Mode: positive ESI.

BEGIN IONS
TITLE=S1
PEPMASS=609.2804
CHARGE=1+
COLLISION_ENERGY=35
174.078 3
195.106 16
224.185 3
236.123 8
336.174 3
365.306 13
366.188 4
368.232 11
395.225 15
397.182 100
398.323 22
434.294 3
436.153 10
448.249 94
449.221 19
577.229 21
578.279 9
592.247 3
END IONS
[M+H]+ of C33H40N2O9; best candidate, uncertain: Reserpine, COC(=O)C1C2CC3c4[nH]c5cc(OC)ccc5c4CCN3CC2CC(OC(=O)c2cc(OC)c(OC)c(OC)c2)C1OC. This scan alone may not settle the call. Elutes at 40.2 min.
Structure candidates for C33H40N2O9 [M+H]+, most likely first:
  Reserpine, COC(=O)C1C2CC3c4[nH]c5cc(OC)ccc5c4CCN3CC2CC(OC(=O)c2cc(OC)c(OC)c(OC)c2)C1OC, p=50%
  Methoserpidine, COC(=O)C1C2CC3c4[nH]c5ccc(OC)cc5c4CCN3CC2CC(OC(=O)c2cc(OC)c(OC)c(OC)c2)C1OC, p=20%
  other, p=30%
Peaks:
  449.221: C30H29N2O2+
  448.249: C28H34NO4+

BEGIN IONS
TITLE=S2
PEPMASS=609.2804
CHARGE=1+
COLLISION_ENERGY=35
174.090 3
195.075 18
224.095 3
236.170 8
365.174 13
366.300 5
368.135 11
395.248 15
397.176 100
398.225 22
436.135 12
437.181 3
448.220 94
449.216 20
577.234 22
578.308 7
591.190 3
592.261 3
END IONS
[M+H]+ of C33H40N2O9; best candidate, uncertain: Reserpine, COC(=O)C1C2CC3c4[nH]c5cc(OC)ccc5c4CCN3CC2CC(OC(=O)c2cc(OC)c(OC)c(OC)c2)C1OC. This scan alone may not settle the call. Elutes at 40.2 min.
Structure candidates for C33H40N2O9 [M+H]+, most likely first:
  Reserpine, COC(=O)C1C2CC3c4[nH]c5cc(OC)ccc5c4CCN3CC2CC(OC(=O)c2cc(OC)c(OC)c(OC)c2)C1OC, p=51%
  Methoserpidine, COC(=O)C1C2CC3c4[nH]c5ccc(OC)cc5c4CCN3CC2CC(OC(=O)c2cc(OC)c(OC)c(OC)c2)C1OC, p=18%
  COC(=O)C1=C(OC)C(OC(=O)c2cc(OC)c(OC)c(OC)c2)CC2CN3CCC4c5ccc(OC)cc5NC4C3CC12, p=3%
  other, p=28%
Peaks:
  436.135: C24H22NO7+
  395.248: C28H31N2+
  368.135: C17H22NO8+
  365.174: C23H25O4+
  195.075: C9H11N2O3+

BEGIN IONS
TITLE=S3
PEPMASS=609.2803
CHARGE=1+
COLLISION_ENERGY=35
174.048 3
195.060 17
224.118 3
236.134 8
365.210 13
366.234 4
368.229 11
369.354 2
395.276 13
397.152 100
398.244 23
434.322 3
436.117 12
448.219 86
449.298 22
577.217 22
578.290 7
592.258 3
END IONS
Ion formula probably C33H41N2O9+. Elutes at 40.2 min.
Structure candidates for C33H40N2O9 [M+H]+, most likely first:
  Methoserpidine, COC(=O)C1C2CC3c4[nH]c5ccc(OC)cc5c4CCN3CC2CC(OC(=O)c2cc(OC)c(OC)c(OC)c2)C1OC, p=23%
  Reserpine, COC(=O)C1C2CC3c4[nH]c5cc(OC)ccc5c4CCN3CC2CC(OC(=O)c2cc(OC)c(OC)c(OC)c2)C1OC, p=5%
  other, p=72%
Peaks:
  195.060: C5H11N2O6+

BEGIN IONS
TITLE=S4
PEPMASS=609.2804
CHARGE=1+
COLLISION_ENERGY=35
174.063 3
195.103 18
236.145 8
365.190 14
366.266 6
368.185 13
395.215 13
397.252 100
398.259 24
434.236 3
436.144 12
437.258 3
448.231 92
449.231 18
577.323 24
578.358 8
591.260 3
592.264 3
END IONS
[M+H]+ of C33H40N2O9; best candidate, uncertain: Reserpine, COC(=O)C1C2CC3c4[nH]c5cc(OC)ccc5c4CCN3CC2CC(OC(=O)c2cc(OC)c(OC)c(OC)c2)C1OC. This scan alone may not settle the call. Elutes at 40.2 min.
Structure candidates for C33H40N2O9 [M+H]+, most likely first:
  Reserpine, COC(=O)C1C2CC3c4[nH]c5cc(OC)ccc5c4CCN3CC2CC(OC(=O)c2cc(OC)c(OC)c(OC)c2)C1OC, p=56%
  Methoserpidine, COC(=O)C1C2CC3c4[nH]c5ccc(OC)cc5c4CCN3CC2CC(OC(=O)c2cc(OC)c(OC)c(OC)c2)C1OC, p=7%
  other, p=37%
Peaks:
  368.185: C22H26NO4+
  236.145: C17H18N+
  195.103: C11H15O3+

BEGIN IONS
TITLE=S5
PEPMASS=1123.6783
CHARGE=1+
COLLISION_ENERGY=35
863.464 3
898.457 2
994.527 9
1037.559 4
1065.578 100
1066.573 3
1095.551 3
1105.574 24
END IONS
Ion formula probably C60H92N8NaO11+. This scan alone may not settle the call. Some main peaks are unassigned, so the spectrum may be mixed. Elutes at 40.3 min.

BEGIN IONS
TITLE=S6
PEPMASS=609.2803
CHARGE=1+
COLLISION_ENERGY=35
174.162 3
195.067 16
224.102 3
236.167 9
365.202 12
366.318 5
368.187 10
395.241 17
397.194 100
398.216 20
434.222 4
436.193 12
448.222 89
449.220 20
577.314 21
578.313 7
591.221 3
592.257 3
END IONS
[M+H]+ of C33H40N2O9; best candidate, uncertain: Reserpine, COC(=O)C1C2CC3c4[nH]c5cc(OC)ccc5c4CCN3CC2CC(OC(=O)c2cc(OC)c(OC)c(OC)c2)C1OC. This scan alone may not settle the call. Elutes at 40.3 min.
Structure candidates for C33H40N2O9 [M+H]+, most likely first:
  Reserpine, COC(=O)C1C2CC3c4[nH]c5cc(OC)ccc5c4CCN3CC2CC(OC(=O)c2cc(OC)c(OC)c(OC)c2)C1OC, p=52%
  Methoserpidine, COC(=O)C1C2CC3c4[nH]c5ccc(OC)cc5c4CCN3CC2CC(OC(=O)c2cc(OC)c(OC)c(OC)c2)C1OC, p=22%
  other, p=26%
Peaks:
  436.193: C22H30NO8+
  398.216: C20H32NO7+
  368.187: C22H26NO4+
  365.202: C26H25N2+
  195.067: C10H11O4+

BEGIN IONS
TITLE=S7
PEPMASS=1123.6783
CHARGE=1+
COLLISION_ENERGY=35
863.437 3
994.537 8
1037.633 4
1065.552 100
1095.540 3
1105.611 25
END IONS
Ion formula probably C60H92N8NaO11+. This scan alone may not settle the call. Some main peaks are unassigned, so the spectrum may be mixed. Elutes at 40.3 min.

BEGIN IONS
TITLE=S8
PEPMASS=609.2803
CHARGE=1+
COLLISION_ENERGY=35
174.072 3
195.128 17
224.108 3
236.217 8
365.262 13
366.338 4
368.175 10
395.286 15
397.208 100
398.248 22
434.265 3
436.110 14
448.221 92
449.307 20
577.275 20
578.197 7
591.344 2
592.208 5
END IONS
[M+H]+ of C33H40N2O9; best candidate, uncertain: Reserpine, COC(=O)C1C2CC3c4[nH]c5cc(OC)ccc5c4CCN3CC2CC(OC(=O)c2cc(OC)c(OC)c(OC)c2)C1OC. Elutes at 40.3 min.
Structure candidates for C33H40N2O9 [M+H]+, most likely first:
  Reserpine, COC(=O)C1C2CC3c4[nH]c5cc(OC)ccc5c4CCN3CC2CC(OC(=O)c2cc(OC)c(OC)c(OC)c2)C1OC, p=56%
  Methoserpidine, COC(=O)C1C2CC3c4[nH]c5ccc(OC)cc5c4CCN3CC2CC(OC(=O)c2cc(OC)c(OC)c(OC)c2)C1OC, p=6%
  other, p=38%
Peaks:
  449.307: C30H41O3+
  398.248: C28H32NO+

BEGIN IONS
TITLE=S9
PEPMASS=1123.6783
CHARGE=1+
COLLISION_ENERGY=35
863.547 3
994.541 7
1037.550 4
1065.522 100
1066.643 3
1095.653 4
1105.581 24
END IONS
Ion formula probably C60H92N8NaO11+. This scan alone may not settle the call. Some main peaks are unassigned, so the spectrum may be mixed. Elutes at 40.3 min.

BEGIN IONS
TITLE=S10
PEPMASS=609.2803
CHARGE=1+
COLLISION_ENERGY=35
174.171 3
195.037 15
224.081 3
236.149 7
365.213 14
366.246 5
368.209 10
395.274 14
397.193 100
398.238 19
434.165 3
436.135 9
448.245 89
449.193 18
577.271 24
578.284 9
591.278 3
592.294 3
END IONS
[M+H]+ of C33H40N2O9; best candidate, uncertain: Reserpine, COC(=O)C1C2CC3c4[nH]c5cc(OC)ccc5c4CCN3CC2CC(OC(=O)c2cc(OC)c(OC)c(OC)c2)C1OC. This scan alone may not settle the call. Elutes at 40.3 min.
Structure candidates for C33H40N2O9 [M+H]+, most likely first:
  Reserpine, COC(=O)C1C2CC3c4[nH]c5cc(OC)ccc5c4CCN3CC2CC(OC(=O)c2cc(OC)c(OC)c(OC)c2)C1OC, p=51%
  Methoserpidine, COC(=O)C1C2CC3c4[nH]c5ccc(OC)cc5c4CCN3CC2CC(OC(=O)c2cc(OC)c(OC)c(OC)c2)C1OC, p=10%
  other, p=39%
Peaks:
  436.135: C24H22NO7+
  395.274: C30H35+
  368.209: C19H30NO6+
  365.213: C24H29O3+
  236.149: C10H22NO5+

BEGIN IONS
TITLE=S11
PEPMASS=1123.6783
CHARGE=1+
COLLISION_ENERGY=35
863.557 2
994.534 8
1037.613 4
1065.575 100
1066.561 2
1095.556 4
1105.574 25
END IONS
Ion formula probably C60H92N8NaO11+. This scan alone may not settle the call. Some main peaks are unassigned, so the spectrum may be mixed. Elutes at 40.3 min.

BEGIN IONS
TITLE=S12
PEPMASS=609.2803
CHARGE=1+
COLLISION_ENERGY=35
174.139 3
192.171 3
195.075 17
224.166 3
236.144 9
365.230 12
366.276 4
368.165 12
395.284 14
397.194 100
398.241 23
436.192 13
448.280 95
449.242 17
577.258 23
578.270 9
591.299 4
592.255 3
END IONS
[M+H]+ of C33H40N2O9; best candidate, uncertain: Reserpine, COC(=O)C1C2CC3c4[nH]c5cc(OC)ccc5c4CCN3CC2CC(OC(=O)c2cc(OC)c(OC)c(OC)c2)C1OC. This scan alone may not settle the call. Elutes at 40.4 min.
Structure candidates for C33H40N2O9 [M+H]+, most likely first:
  Reserpine, COC(=O)C1C2CC3c4[nH]c5cc(OC)ccc5c4CCN3CC2CC(OC(=O)c2cc(OC)c(OC)c(OC)c2)C1OC, p=51%
  Methoserpidine, COC(=O)C1C2CC3c4[nH]c5ccc(OC)cc5c4CCN3CC2CC(OC(=O)c2cc(OC)c(OC)c(OC)c2)C1OC, p=22%
  other, p=27%
Peaks:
  577.258: C32H37N2O8+
  449.242: C27H33N2O4+
  368.165: C25H22NO2+
  236.144: C17H18N+
  195.075: C9H11N2O3+

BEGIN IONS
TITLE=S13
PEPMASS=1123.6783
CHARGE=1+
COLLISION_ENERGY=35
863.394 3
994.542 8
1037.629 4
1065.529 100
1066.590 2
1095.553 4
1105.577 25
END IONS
Ion formula probably C60H92N8NaO11+. This scan alone may not settle the call. Some main peaks are unassigned, so the spectrum may be mixed. Elutes at 40.4 min.

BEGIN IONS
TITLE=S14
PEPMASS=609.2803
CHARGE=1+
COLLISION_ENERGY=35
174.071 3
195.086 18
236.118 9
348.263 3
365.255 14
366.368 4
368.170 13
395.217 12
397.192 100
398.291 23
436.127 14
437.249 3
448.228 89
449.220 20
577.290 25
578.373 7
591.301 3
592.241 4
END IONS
[M+H]+ of C33H40N2O9; best candidate, uncertain: Reserpine, COC(=O)C1C2CC3c4[nH]c5cc(OC)ccc5c4CCN3CC2CC(OC(=O)c2cc(OC)c(OC)c(OC)c2)C1OC. This scan alone may not settle the call. Elutes at 40.4 min.
Structure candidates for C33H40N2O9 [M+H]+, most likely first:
  Reserpine, COC(=O)C1C2CC3c4[nH]c5cc(OC)ccc5c4CCN3CC2CC(OC(=O)c2cc(OC)c(OC)c(OC)c2)C1OC, p=51%
  Methoserpidine, COC(=O)C1C2CC3c4[nH]c5ccc(OC)cc5c4CCN3CC2CC(OC(=O)c2cc(OC)c(OC)c(OC)c2)C1OC, p=17%
  other, p=32%
Peaks:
  448.228: C31H30NO2+
  395.217: C20H31N2O6+
  368.170: C18H26NO7+
  195.086: C7H15O6+

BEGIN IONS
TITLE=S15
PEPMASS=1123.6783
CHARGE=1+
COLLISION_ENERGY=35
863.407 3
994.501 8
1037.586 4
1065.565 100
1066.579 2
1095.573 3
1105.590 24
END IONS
Ion formula probably C60H92N8NaO11+. This scan alone may not settle the call. Some main peaks are unassigned, so the spectrum may be mixed. Elutes at 40.4 min.

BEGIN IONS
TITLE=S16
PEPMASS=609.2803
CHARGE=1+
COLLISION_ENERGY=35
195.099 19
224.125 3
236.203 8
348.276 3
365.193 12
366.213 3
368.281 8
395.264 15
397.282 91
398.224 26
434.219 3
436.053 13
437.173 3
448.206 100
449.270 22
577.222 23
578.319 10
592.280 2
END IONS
Tentatively Methoserpidine, COC(=O)C1C2CC3c4[nH]c5ccc(OC)cc5c4CCN3CC2CC(OC(=O)c2cc(OC)c(OC)c(OC)c2)C1OC or a related isomer (C33H40N2O9, [M+H]+). This scan alone may not settle the call. Elutes at 40.4 min.
Structure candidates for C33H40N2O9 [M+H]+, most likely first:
  Reserpine, COC(=O)C1C2CC3c4[nH]c5cc(OC)ccc5c4CCN3CC2CC(OC(=O)c2cc(OC)c(OC)c(OC)c2)C1OC, p=30%
  Methoserpidine, COC(=O)C1C2CC3c4[nH]c5ccc(OC)cc5c4CCN3CC2CC(OC(=O)c2cc(OC)c(OC)c(OC)c2)C1OC, p=16%
  other, p=54%
Peaks:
  449.270: C29H37O4+
  236.203: C15H26NO+
  195.099: C6H15N2O5+

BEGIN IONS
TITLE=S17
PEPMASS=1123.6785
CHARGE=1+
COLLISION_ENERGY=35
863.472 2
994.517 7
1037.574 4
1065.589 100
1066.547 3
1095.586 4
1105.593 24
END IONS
Aureobasidin A, CCC(C)C1NC(=O)C2CCCN2C(=O)C(Cc2ccccc2)N(C)C(=O)C(Cc2ccccc2)NC(=O)C(C(C)C)N(C)C(=O)C(C(C)CC)OC(=O)C(C(C)(C)O)N(C)C(=O)C(CC(C)C)NC(=O)C(C(C)C)N(C)C1=O or a close isomer (C60H92N8O11, [M+Na]+). This scan alone may not settle the call. Elutes at 40.4 min.
Structure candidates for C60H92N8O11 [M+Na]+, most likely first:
  Aureobasidin A, CCC(C)C1NC(=O)C2CCCN2C(=O)C(Cc2ccccc2)N(C)C(=O)C(Cc2ccccc2)NC(=O)C(C(C)C)N(C)C(=O)C(C(C)CC)OC(=O)C(C(C)(C)O)N(C)C(=O)C(CC(C)C)NC(=O)C(C(C)C)N(C)C1=O, p=93%
  other, p=7%
Peaks:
  1065.589: C56H82N8NaO11+
  1037.574: C54H78N8NaO11+

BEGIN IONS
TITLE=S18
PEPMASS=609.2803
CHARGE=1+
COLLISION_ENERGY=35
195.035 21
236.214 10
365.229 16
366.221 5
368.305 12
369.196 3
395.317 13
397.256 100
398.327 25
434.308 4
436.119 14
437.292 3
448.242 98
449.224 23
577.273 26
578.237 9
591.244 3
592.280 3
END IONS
Ion formula probably C33H41N2O9+. This scan alone may not settle the call. Elutes at 40.4 min.

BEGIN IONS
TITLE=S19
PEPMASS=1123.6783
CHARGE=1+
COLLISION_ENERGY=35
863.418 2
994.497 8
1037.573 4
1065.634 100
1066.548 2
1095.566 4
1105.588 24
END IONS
Likely Aureobasidin A, CCC(C)C1NC(=O)C2CCCN2C(=O)C(Cc2ccccc2)N(C)C(=O)C(Cc2ccccc2)NC(=O)C(C(C)C)N(C)C(=O)C(C(C)CC)OC(=O)C(C(C)(C)O)N(C)C(=O)C(CC(C)C)NC(=O)C(C(C)C)N(C)C1=O or a close isomer (C60H92N8O11, [M+Na]+). Elutes at 40.4 min.
Structure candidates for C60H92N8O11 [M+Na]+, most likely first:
  Aureobasidin A, CCC(C)C1NC(=O)C2CCCN2C(=O)C(Cc2ccccc2)N(C)C(=O)C(Cc2ccccc2)NC(=O)C(C(C)C)N(C)C(=O)C(C(C)CC)OC(=O)C(C(C)(C)O)N(C)C(=O)C(CC(C)C)NC(=O)C(C(C)C)N(C)C1=O, p=45%
  other, p=55%
Peaks:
  1037.573: C54H78N8NaO11+

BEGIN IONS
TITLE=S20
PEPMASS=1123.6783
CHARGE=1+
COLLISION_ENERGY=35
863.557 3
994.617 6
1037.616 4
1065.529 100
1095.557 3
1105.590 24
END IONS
Ion formula probably C60H92N8NaO11+. This scan alone may not settle the call. Some main peaks are unassigned, so the spectrum may be mixed. Elutes at 40.5 min.

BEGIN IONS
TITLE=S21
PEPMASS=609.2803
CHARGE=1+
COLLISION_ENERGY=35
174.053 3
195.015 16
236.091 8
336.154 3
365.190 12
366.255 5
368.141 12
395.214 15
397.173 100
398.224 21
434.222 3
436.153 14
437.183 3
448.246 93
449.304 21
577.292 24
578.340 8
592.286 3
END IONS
[M+H]+ of C33H40N2O9; best candidate, uncertain: Reserpine, COC(=O)C1C2CC3c4[nH]c5cc(OC)ccc5c4CCN3CC2CC(OC(=O)c2cc(OC)c(OC)c(OC)c2)C1OC. This scan alone may not settle the call. Elutes at 40.5 min.
Structure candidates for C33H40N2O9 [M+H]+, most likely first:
  Reserpine, COC(=O)C1C2CC3c4[nH]c5cc(OC)ccc5c4CCN3CC2CC(OC(=O)c2cc(OC)c(OC)c(OC)c2)C1OC, p=52%
  Methoserpidine, COC(=O)C1C2CC3c4[nH]c5ccc(OC)cc5c4CCN3CC2CC(OC(=O)c2cc(OC)c(OC)c(OC)c2)C1OC, p=19%
  other, p=29%
Peaks:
  449.304: C30H41O3+
  448.246: C28H34NO4+
  395.214: C27H27N2O+
  236.091: C12H14NO4+
  195.015: C5H7O8+

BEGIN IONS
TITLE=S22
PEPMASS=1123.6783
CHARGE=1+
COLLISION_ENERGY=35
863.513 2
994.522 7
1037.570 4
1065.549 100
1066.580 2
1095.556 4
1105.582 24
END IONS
Ion formula probably C60H92N8NaO11+. This scan alone may not settle the call. Some main peaks are unassigned, so the spectrum may be mixed. Elutes at 40.5 min.

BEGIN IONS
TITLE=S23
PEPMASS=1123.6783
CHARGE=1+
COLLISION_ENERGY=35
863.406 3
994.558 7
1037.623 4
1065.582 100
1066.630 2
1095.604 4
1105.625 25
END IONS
Ion formula probably C60H92N8NaO11+. This scan alone may not settle the call. Some main peaks are unassigned, so the spectrum may be mixed. Elutes at 40.5 min.

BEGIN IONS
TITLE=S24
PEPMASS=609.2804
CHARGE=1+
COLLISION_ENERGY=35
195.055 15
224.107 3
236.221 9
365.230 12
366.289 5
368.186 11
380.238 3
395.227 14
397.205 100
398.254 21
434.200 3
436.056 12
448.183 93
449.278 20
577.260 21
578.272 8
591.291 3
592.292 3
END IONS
[M+H]+ of C33H40N2O9; best candidate, uncertain: Reserpine, COC(=O)C1C2CC3c4[nH]c5cc(OC)ccc5c4CCN3CC2CC(OC(=O)c2cc(OC)c(OC)c(OC)c2)C1OC. Elutes at 40.5 min.
Structure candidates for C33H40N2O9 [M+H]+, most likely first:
  Reserpine, COC(=O)C1C2CC3c4[nH]c5cc(OC)ccc5c4CCN3CC2CC(OC(=O)c2cc(OC)c(OC)c(OC)c2)C1OC, p=56%
  other, p=44%
Peaks:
  449.278: C28H37N2O3+
  368.186: C22H26NO4+
  195.055: C12H7N2O+

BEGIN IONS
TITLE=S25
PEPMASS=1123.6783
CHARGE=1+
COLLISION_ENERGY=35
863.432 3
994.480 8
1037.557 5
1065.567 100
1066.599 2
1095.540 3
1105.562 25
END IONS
Ion formula probably C60H92N8NaO11+. This scan alone may not settle the call. Some main peaks are unassigned, so the spectrum may be mixed. Elutes at 40.5 min.

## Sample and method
Study organism: Cucurbita maxima
Mass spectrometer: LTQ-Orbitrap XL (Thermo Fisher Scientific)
This injection: organism: Cucurbita maxima; tissue: fruit; isolate: KDRI2022_SE67_CM0001
Study: LC-MS analysis of boiled squash
Repository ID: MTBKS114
